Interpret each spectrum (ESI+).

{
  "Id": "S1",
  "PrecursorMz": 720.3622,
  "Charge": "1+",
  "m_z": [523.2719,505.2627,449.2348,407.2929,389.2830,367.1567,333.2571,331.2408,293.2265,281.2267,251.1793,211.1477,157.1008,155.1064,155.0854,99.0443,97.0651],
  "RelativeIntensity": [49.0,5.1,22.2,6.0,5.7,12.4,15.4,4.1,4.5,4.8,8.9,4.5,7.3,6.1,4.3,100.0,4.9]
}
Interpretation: By mass alone: 157.1008 C12H13+, 155.1064 C9H15O2+, 99.0443 C5H7O2+. tR 8.4 min.

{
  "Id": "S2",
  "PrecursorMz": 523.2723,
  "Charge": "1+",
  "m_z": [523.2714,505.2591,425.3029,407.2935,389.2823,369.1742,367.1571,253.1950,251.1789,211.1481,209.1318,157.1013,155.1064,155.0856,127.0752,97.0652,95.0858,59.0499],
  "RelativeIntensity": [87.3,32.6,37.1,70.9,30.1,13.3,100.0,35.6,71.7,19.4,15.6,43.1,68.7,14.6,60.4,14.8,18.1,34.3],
  "ann": ["precursor","","","","","C19H29O5S+","C19H27O5S+","C19H25+","C19H23+","C16H19+","C16H17+","C12H13+","C9H15O2+","C12H11+","C7H11O2+","C6H9O+","C7H11+","C3H7O+"]
}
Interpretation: Best ion formula, uncertain: C28H43O7S+. Likely class: Steroids and steroid derivatives. tR 8.5 min.

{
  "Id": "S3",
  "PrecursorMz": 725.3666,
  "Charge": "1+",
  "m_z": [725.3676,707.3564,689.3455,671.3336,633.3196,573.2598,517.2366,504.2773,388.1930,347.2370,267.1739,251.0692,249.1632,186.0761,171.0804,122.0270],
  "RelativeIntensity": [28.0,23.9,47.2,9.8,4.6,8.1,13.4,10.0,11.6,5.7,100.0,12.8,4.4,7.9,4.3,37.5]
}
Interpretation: Mass differences fit H2O to 707.3564, 2 H2O to 689.3455. tR 8.3 min.

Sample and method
Organism: Solanum capsicoides
Mass spectrometer: Q Exactive Plus
Preparation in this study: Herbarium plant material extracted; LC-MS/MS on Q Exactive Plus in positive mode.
Method: positive mode, Q Exactive Plus
Material: herbarium plant specimen
Data set: RFA Herbarium Solanum samples 2018
Tags: Solanum, Herbarium
